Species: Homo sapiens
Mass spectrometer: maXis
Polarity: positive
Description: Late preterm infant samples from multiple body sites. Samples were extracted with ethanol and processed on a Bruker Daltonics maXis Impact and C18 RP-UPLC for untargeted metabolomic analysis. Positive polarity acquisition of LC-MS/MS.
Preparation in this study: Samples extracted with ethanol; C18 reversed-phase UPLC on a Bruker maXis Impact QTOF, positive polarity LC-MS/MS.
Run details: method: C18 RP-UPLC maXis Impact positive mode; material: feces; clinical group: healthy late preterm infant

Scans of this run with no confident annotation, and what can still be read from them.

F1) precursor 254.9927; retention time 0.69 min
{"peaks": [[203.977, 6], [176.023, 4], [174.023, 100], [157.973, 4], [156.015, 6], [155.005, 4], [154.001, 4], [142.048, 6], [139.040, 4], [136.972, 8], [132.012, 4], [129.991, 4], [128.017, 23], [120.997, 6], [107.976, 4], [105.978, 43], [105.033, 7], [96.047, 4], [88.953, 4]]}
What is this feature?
Tentative composition C6H11N2O3S3+.
Annotated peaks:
  105.978 C2H4NS2+
  107.976 CH2NO3S+
  120.997 C3H5O3S+
  128.017 C5H6NOS+
  132.012 C4H6NO2S+
  136.972 C3H5O2S2+
  156.015 C3H10NO2S2+ (C3HNOS lost)
  157.973 C5H4NOS2+ (CH7NO2S lost)
  174.023 C6H8NO3S+ (H3NS2 lost)

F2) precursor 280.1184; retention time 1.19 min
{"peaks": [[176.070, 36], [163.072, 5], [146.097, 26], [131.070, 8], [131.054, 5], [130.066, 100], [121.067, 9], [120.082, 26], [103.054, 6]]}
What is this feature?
By mass alone: 146.097 C10H12N+, 130.066 C9H8N+, 120.082 C8H10N+. Possible markers: 130.066 (indole methylene), 120.082 (phenylalanine immonium).

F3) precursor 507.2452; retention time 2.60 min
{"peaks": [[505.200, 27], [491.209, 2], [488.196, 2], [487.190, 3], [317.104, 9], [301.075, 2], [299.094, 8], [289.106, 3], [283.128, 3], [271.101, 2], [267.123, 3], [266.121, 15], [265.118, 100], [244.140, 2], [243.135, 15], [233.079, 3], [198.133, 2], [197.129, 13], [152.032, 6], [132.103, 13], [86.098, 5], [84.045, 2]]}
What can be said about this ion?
Ion C22H36N4NaO8+, likely [2M+Na]+ of C11H18N2O4; structure open. Class: Carboxylic acids and derivatives. This ion alone may not settle the call.
Annotated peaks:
  86.098 C5H12N+
  132.103 C6H14NO2+

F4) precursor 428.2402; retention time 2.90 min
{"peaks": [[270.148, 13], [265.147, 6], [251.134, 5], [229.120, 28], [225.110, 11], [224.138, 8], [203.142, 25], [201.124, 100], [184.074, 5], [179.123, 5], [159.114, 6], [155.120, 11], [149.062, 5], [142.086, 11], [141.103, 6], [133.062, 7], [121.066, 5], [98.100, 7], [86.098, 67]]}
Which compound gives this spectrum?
By mass alone: 86.098 C5H12N+. Tentative formulas, best first: C20H34N3O7+ (score 0.09, explains 88%).

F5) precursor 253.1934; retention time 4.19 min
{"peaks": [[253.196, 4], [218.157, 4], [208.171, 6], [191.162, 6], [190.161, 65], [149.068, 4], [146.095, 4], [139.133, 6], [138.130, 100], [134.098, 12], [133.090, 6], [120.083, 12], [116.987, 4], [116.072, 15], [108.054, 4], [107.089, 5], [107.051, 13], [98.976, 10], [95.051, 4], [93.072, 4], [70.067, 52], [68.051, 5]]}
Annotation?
Tentative composition C14H25N2O2+. Class: Carboxylic acids and derivatives.
Annotated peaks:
  70.067 C4H8N+
  93.072 C7H9+
  107.051 C7H7O+
  116.072 C5H10NO2+
  120.083 C8H10N+
  134.098 C9H12N+
  138.130 C9H16N+
  190.161 C13H20N+ (CH5NO2 lost)
  208.171 C13H22NO+ (CH3NO lost)

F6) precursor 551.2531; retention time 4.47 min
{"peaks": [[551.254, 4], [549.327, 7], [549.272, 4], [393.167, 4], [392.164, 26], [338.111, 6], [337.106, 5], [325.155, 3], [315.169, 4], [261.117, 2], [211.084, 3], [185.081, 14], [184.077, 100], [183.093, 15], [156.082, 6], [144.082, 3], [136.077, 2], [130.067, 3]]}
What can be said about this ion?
By mass alone: 156.082 C11H10N+. Tentative formulas, best first: C29H35N4O7+ (score 0.16, explains 89%).

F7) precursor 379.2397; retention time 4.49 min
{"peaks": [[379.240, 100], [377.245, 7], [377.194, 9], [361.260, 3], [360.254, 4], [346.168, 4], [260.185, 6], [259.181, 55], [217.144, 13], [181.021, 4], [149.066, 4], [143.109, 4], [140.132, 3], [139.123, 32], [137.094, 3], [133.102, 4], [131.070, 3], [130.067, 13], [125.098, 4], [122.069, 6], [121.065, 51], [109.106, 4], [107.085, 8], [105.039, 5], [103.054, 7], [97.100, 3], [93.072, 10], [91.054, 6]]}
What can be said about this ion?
Ion C24H31N2O2+, likely [M+H]+ of C24H30N2O2; structure open.
Annotated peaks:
  91.054 C7H7+
  103.054 C8H7+
  107.085 C8H11+
  121.065 C8H9O+
  130.067 C9H8N+
  133.102 C10H13+
  139.123 C8H15N2+
  143.109 C8H15O2+
  259.181 C16H23N2O+
  379.240 C24H31N2O2+ (precursor)

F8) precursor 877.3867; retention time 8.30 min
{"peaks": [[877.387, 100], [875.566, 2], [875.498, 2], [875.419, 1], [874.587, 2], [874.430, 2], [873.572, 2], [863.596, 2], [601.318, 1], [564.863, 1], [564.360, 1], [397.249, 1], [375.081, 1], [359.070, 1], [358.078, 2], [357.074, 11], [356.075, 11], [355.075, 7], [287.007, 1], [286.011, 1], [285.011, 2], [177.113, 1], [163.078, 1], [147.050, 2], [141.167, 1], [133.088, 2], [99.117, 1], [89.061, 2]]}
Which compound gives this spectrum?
By mass alone: 99.117 C7H15+, 89.061 C4H9O2+. Possible markers: 89.061 (polyethylene glycol unit).
